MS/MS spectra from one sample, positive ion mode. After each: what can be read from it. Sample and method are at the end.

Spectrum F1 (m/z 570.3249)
115.083 = 8
141.101 = 10 C7H13N2O+
169.095 = 9 C8H13N2O2+
186.123 = 36 C8H16N3O2+
187.124 = 5
197.126 = 6 C10H17N2O2+
198.122 = 24 C9H16N3O2+
214.118 = 5 C9H16N3O3+
226.116 = 46 C10H16N3O3+
227.120 = 6
242.148 = 25 C11H20N3O3+
243.132 = 31
244.127 = 5
260.160 = 16
261.163 = 6
339.199 = 4
340.190 = 16
341.188 = 3
357.212 = 100
358.216 = 23
359.216 = 5
466.263 = 5
Identity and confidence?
Likely formula C25H43N7O8 ([M+H]+, ion C25H44N7O8+). This scan alone may not settle the call. RT = 3.6 min.
Candidates for C25H43N7O8 [M+H]+, with the chance of each: CC(C)CC(NC(=O)C(CCC(N)=O)NC(=O)C1CCCN1C(=O)C(NC(=O)C(N)CC(N)=O)C(C)C)C(=O)O (in silico): 10%; CCC(C)C(NC(=O)C(CCC(N)=O)NC(=O)C1CCCN1C(=O)C(NC(=O)C(N)CC(N)=O)C(C)C)C(=O)O (in silico): 7%; other: 83%

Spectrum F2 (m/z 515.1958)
126.053 = 5
267.096 = 6
312.114 = 45 C11H19N3NaO6+
313.120 = 8
470.173 = 9 C18H29N3NaO10+ (loss of CH3NO)
497.184 = 9 C19H30N4NaO10+ (loss of H2O)
515.196 = 100 precursor
What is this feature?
Tentatively (NAM)-Aq, CC(=O)NC1C(O)OC(CO)C(O)C1OC(C)C(=O)NC(C)C(=O)NC(CCC(=O)O)C(N)=O or a related isomer (C19H32N4O11, [M+Na]+). RT = 0.4 min.
Candidates for C19H32N4O11 [M+Na]+, with the chance of each: (NAM)-Aq, CC(=O)NC1C(O)OC(CO)C(O)C1OC(C)C(=O)NC(C)C(=O)NC(CCC(=O)O)C(N)=O: 55%; CC(=O)NC(C=O)C(OC(C)C(=O)NC(C)C(=O)NC(CCC(=O)O)C(N)=O)C(O)C(O)CO: 7%; CC(=O)NC1C(O)OC(CO)C(O)C1OC(C)C(=O)NC(C)C(=O)NC(CCC(N)=O)C(=O)O: 6%; CC(=O)NC(C=O)C(OCC(=O)NCC(C)C(=O)NC(CCC(=O)O)C(N)=O)C(O)C(O)CO: 3%; other: 29%

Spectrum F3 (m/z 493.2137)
84.044 = 11 C4H6NO+
97.031 = 4
102.053 = 26 C4H8NO2+
109.027 = 4
116.068 = 17
126.054 = 35 C6H8NO2+
129.065 = 18 C5H9N2O2+
138.054 = 100 C7H8NO2+
139.056 = 11
144.064 = 54 C6H10NO3+
147.074 = 7 C5H11N2O3+
168.063 = 17 C8H10NO3+
169.069 = 4
186.075 = 22 C8H12NO4+
273.109 = 11
301.139 = 30
302.149 = 4 C16H20N3O3+ (loss of C3H13NO8)
329.133 = 14 C14H21N2O7+ (loss of C5H12N2O4)
330.134 = 7
Best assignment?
Tentatively (NAM)-Aq, CC(=O)NC1C(O)OC(CO)C(O)C1OC(C)C(=O)NC(C)C(=O)NC(CCC(=O)O)C(N)=O or a related isomer (C19H32N4O11, [M+H]+). RT = 0.4 min.
Candidates for C19H32N4O11 [M+H]+, with the chance of each: (NAM)-Aq, CC(=O)NC1C(O)OC(CO)C(O)C1OC(C)C(=O)NC(C)C(=O)NC(CCC(=O)O)C(N)=O: 30%; N-Acetylmuramyl-L-alanyl-L-isoglutamine, CC(=O)N(C(C)C(=O)NC(CCC(=O)O)C(N)=O)C1OC(CO)C(O)C(OC(C)C(=O)O)C1N: 16%; CC(=O)NC(C=O)C(OC(C)C(=O)NC(C)C(=O)NC(CCC(=O)O)C(N)=O)C(O)C(O)CO: 6%; CNC(=O)C(OC(C(C=O)NC(C)=O)C(O)C(O)CO)C(C)C(=O)NC(CCC(=O)O)C(N)=O: 3%; other: 45%

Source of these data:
Source given for the study: food metagenome
Mass spectrometer: maXis
Extract: ethanol-water (19:1)
Method: C18 reverse phase UHPLC, maXis Impact HD, ESI positive, LC-MS/MS
Material: Pecorino Crusca Antico 2 years
Project: GFOP - Food - Italy - Italy plate1
